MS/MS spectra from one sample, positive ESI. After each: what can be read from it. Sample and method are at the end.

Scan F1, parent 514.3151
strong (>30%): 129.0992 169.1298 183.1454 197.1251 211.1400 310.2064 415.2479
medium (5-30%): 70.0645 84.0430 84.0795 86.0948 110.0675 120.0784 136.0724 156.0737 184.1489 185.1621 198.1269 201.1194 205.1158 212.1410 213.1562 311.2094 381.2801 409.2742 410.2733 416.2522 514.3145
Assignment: Small ions: 84.0795 C5H10N+, 70.0645 C4H8N+. Eluted at 177 s.

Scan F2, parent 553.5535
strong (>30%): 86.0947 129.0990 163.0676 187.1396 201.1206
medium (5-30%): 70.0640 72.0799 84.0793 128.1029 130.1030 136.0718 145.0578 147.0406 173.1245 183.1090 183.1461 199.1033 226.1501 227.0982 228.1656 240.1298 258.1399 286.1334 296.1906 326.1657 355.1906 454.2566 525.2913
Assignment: Small ions: 72.0799 C4H10N+, 70.0640 C4H8N+. Eluted at 178 s.

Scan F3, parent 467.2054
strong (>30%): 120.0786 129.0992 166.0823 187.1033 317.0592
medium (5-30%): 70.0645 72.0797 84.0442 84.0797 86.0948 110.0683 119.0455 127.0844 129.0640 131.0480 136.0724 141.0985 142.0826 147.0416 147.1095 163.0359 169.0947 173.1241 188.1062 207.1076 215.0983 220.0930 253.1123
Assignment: Small ions: 84.0797 C5H10N+, 84.0442 C4H6NO+, 72.0797 C4H10N+, 70.0645 C4H8N+. Eluted at 178 s.

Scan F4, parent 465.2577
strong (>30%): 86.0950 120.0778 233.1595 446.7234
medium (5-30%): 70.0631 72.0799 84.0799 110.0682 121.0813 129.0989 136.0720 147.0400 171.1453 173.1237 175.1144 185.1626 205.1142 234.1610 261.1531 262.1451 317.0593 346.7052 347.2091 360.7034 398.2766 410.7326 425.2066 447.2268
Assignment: Small ions: 84.0799 C5H10N+, 72.0799 C4H10N+. Eluted at 185 s.

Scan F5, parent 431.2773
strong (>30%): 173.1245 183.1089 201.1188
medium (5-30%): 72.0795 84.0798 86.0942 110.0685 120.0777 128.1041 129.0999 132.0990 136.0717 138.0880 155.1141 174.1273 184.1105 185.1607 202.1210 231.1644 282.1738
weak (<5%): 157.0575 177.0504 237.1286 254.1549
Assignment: Small ions: 84.0798 C5H10N+, 72.0795 C4H10N+. Eluted at 185 s.

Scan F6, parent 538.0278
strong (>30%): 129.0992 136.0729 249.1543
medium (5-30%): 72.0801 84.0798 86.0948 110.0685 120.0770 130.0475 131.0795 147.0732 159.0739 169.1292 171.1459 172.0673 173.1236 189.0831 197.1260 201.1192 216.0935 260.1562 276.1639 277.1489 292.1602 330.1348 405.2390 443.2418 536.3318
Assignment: Small ions: 84.0798 C5H10N+, 72.0801 C4H10N+. Eluted at 185 s.

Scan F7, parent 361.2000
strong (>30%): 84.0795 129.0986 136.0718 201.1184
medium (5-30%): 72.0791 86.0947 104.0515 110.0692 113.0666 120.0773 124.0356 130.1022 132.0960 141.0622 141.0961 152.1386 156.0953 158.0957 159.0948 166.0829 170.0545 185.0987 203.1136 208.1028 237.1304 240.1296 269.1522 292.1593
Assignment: Small ions: 170.0545 C6H8N3O3+, 158.0957 C11H12N+, 84.0795 C5H10N+. Eluted at 187 s.

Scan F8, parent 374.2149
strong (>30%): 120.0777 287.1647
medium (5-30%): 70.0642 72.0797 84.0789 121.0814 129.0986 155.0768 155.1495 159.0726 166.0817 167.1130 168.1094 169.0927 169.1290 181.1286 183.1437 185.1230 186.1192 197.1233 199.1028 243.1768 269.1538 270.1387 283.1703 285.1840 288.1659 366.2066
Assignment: Small ions: 72.0797 C4H10N+, 70.0642 C4H8N+. Eluted at 189 s.

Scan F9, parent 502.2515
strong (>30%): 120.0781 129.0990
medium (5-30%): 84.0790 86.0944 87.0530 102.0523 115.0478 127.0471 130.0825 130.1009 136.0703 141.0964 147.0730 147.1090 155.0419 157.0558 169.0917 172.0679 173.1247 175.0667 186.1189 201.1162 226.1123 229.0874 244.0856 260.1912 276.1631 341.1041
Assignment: Tentative composition C21H36N5O9+. This spectrum alone may not be enough to confirm it. Eluted at 190 s.

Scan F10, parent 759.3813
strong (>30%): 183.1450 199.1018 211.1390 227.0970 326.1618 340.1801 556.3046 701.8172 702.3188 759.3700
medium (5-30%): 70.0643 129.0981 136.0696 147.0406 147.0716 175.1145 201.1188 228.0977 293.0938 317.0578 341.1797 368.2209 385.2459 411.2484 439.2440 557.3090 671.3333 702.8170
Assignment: Neutral losses: C8H13NO5 to 556.3046. Small ions: 70.0643 C4H8N+. Eluted at 195 s.

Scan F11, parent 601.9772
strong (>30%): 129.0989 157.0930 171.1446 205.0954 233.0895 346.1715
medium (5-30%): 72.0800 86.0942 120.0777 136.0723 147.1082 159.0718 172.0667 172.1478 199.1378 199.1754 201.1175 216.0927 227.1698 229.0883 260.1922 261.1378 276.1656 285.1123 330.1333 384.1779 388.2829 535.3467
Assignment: Small ions: 72.0800 C4H10N+. Eluted at 199 s.

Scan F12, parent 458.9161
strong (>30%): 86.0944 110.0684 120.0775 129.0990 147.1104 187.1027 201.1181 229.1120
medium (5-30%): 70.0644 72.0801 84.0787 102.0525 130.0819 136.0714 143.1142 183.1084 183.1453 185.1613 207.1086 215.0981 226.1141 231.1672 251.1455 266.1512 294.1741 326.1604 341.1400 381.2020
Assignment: Small ions: 72.0801 C4H10N+, 70.0644 C4H8N+. Eluted at 201 s.

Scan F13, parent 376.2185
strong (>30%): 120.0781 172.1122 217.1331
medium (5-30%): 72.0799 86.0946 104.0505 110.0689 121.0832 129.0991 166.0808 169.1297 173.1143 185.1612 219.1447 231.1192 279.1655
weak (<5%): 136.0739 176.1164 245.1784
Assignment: Small ions: 172.1122 C12H14N+, 72.0799 C4H10N+. Eluted at 206 s.

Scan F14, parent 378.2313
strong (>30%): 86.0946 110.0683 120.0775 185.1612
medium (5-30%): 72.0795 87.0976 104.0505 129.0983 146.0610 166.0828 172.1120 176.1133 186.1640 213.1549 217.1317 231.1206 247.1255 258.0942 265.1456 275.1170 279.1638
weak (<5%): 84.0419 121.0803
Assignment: Small ions: 172.1120 C12H14N+, 72.0795 C4H10N+. Eluted at 207 s.

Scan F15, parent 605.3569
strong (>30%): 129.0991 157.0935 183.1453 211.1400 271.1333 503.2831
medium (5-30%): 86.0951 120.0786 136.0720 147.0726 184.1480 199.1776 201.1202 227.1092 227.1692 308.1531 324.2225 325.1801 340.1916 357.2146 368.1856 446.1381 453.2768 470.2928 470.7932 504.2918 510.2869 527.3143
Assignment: Small ions: 86.0951 C5H12N+. Eluted at 214 s.

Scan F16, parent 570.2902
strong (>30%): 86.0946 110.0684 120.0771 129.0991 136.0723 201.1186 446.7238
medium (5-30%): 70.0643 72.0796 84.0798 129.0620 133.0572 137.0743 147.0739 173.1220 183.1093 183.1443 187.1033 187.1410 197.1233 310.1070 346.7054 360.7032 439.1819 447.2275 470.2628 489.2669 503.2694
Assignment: Small ions: 84.0798 C5H10N+, 72.0796 C4H10N+, 70.0643 C4H8N+. Eluted at 214 s.

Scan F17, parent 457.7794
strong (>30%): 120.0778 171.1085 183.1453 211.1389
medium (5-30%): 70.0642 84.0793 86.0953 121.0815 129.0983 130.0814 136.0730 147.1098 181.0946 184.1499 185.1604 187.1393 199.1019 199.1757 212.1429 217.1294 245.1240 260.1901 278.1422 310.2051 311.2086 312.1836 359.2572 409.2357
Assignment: Small ions: 86.0953 C5H12N+, 70.0642 C4H8N+. Eluted at 216 s.

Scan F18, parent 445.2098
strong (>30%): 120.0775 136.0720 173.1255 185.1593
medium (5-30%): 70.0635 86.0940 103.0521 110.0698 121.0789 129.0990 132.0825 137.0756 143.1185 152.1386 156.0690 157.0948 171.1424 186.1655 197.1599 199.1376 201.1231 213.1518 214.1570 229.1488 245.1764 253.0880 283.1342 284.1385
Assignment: Small ions: 143.1185 C7H15N2O+. Eluted at 216 s.

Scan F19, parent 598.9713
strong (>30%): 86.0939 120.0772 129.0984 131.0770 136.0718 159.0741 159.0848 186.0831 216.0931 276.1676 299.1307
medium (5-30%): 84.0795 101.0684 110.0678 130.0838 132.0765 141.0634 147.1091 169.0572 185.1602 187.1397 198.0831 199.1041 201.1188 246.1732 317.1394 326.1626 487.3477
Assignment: Small ions: 84.0795 C5H10N+. Eluted at 217 s.

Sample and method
Sample origin: Solanum tuberosum
Instrument: maXis
Preparation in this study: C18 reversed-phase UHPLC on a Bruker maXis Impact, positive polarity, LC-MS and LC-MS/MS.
Study design: Metabolite profiling of potato samples, probably covering several varieties or preparations with three replicates each. The runs include blanks and standard mixes.
Method: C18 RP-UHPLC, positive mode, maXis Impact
Data set: Food potato 2018
